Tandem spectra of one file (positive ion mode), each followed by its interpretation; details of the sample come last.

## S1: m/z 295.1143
111.0048|0.5 (C3H4NaO3+) / 207.0985|7.5 (C10H16NaO3+) / 237.1089|10.8 (C11H18NaO4+) / 249.1091|1.7 (C12H18NaO4+) / 277.1039|1.1 (C13H18NaO5+) / 295.1144|100.0 (C13H20NaO6+ (precursor))
Interpretation: C13H20NaO6+; most likely C13H20O6 as [M+Na]+. No structure assigned. tR 212 s.

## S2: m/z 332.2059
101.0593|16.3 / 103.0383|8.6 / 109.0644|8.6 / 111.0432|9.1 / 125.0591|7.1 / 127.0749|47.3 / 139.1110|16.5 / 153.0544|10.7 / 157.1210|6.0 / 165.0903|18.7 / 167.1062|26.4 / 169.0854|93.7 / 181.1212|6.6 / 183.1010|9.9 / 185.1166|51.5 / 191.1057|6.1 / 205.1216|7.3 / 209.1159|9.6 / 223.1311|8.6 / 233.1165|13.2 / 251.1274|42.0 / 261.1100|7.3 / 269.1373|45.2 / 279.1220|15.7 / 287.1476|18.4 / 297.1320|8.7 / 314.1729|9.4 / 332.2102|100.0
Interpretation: Mass differences fit C2H7N to 287.1476. Tentative formulas, best first: C16H30NO6+ (score 0.59, explains 89%). Assuming C16H30NO6+: main product ions: 287.1476 C14H23O6+, 269.1373 C14H21O5+, 251.1274 C14H19O4+, 233.1165 C14H17O3+, 223.1311 C13H19O3+, 205.1216 C13H17O2+, 185.1166 C10H17O3+, 183.1010 C10H15O3+, 181.1212 C11H17O2+, 169.0854 C9H13O3+, 167.1062 C10H15O2+, 165.0903 C10H13O2+, 157.1210 C9H17O2+, 153.0544 C8H9O3+, 139.1110 C9H15O+, 127.0749 C7H11O2+, 125.0591 C7H9O2+, 111.0432 C6H7O2+, 109.0644 C7H9O+, 103.0383 C4H7O3+, 101.0593 C5H9O2+. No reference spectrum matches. tR 197 s.

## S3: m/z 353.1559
111.0050|2.0 / 167.0677|2.1 / 177.1246|2.1 / 191.0674|1.3 / 205.0829|1.5 / 209.0779|19.7 (C9H14NaO4+) / 221.0780|1.3 / 223.0932|1.6 / 247.1298|7.7 (C13H20NaO3+) / 251.1245|2.4 / 265.1048|3.5 / 265.1404|60.8 (C13H22NaO4+) / 291.1562|2.5 (C15H24NaO4+) / 293.0992|1.4 / 295.0783|3.8 (C12H16NaO7+) / 295.1139|1.8 / 307.1508|1.6 / 335.1095|1.7 / 335.1457|5.6 (C16H24NaO6+) / 353.1562|100.0 (C16H26NaO7+ (precursor))
Interpretation: C16H26NaO7+; most likely C16H26O7 as [M+Na]+. No structure assigned. tR 209 s.

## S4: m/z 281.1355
123.0410|1.8 / 125.0203|4.0 (C4H6NaO3+) / 179.1036|5.9 (C9H16NaO2+) / 219.1348|1.8 (C12H20NaO2+) / 223.0572|2.3 (C9H12NaO5+) / 223.0931|33.3 (C10H16NaO4+) / 263.0879|1.5 / 263.1252|0.7 / 281.1344|100.0 (C13H22NaO5+ (precursor))
Interpretation: C13H22NaO5+; most likely C13H22O5 as [M+Na]+. No structure assigned. tR 199 s.

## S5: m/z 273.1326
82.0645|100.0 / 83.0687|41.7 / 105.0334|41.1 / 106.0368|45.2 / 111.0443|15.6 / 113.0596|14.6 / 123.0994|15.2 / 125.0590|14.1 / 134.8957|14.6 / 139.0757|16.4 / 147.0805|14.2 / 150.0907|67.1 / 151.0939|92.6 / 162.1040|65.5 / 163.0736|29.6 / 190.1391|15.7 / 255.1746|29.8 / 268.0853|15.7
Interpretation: Best ion formula, uncertain: C13H21O6+. A better scan would help confirm this. tR 198 s.

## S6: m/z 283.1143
111.0049|1.4 / 121.0620|2.1 / 123.0413|4.5 / 123.0801|4.7 / 125.0205|5.0 (C4H6NaO3+) / 141.0907|1.7 / 177.0886|2.5 / 179.0672|2.1 / 181.0834|1.9 / 195.0991|5.3 (C9H16NaO3+) / 209.0779|68.8 (C9H14NaO4+) / 221.1143|1.4 / 223.0939|2.7 / 225.1113|1.5 / 237.1094|6.8 (C11H18NaO4+) / 265.1046|4.5 (C12H18NaO5+) / 265.1399|1.5 / 283.1157|100.0 (C12H20NaO6+ (precursor))
Interpretation: C12H20NaO6+; most likely C12H20O6 as [M+Na]+. No structure assigned. tR 209 s.

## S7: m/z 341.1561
95.0463|1.3 / 111.0050|1.7 / 121.0619|1.5 / 123.0412|2.7 / 138.0646|3.1 / 165.0515|1.1 / 167.0679|1.1 / 169.0472|1.3 / 177.0882|1.5 / 181.0464|1.1 / 181.0830|15.6 (C8H14NaO3+) / 183.0622|29.4 (C7H12NaO4+) / 193.0827|2.0 / 193.1192|2.4 (C10H18NaO2+) / 198.0497|1.4 / 209.0778|51.3 (C9H14NaO4+) / 211.0936|1.5 / 223.0935|3.1 (C10H16NaO4+) / 235.1298|2.6 (C12H20NaO3+) / 237.1097|1.7 / 253.1038|2.0 / 267.1195|1.2 / 283.1138|1.6 / 309.1300|1.9 / 311.1088|2.1 (C13H20NaO7+) / 323.1086|1.4 / 323.1445|1.8 / 341.1551|100.0 (C15H26NaO7+ (precursor))
Interpretation: C15H26NaO7+; most likely C15H26O7 as [M+Na]+. No structure assigned. tR 211 s.

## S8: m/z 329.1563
80.0229|3.3 / 83.0099|2.6 / 95.0463|4.9 (C4H8NaO+) / 112.0122|2.0 / 121.0623|2.6 / 123.0412|21.7 / 125.0206|7.8 (C4H6NaO3+) / 136.0490|2.5 / 137.0569|25.5 (C6H10NaO2+) / 138.0648|4.9 / 155.0679|3.3 (C6H12NaO3+) / 165.0520|5.2 (C7H10NaO3+) / 170.0546|2.2 / 179.1046|1.4 / 181.0829|11.0 (C8H14NaO3+) / 183.0623|47.6 (C7H12NaO4+) / 185.0806|2.0 / 195.0984|5.0 (C9H16NaO3+) / 197.0779|71.7 (C8H14NaO4+) / 225.0715|2.5 / 225.1101|1.6 / 239.0883|5.4 (C10H16NaO5+) / 255.1196|53.7 (C11H20NaO5+) / 299.1089|1.7 / 311.1093|1.6 / 329.1559|100.0 (C14H26NaO7+ (precursor))
Interpretation: C14H26NaO7+; most likely C14H26O7 as [M+Na]+. No structure assigned. tR 202 s.

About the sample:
Acquired on: LTQ Orbitrap Elite
Run type: standard
Material: sea spray aerosol on filter
Project: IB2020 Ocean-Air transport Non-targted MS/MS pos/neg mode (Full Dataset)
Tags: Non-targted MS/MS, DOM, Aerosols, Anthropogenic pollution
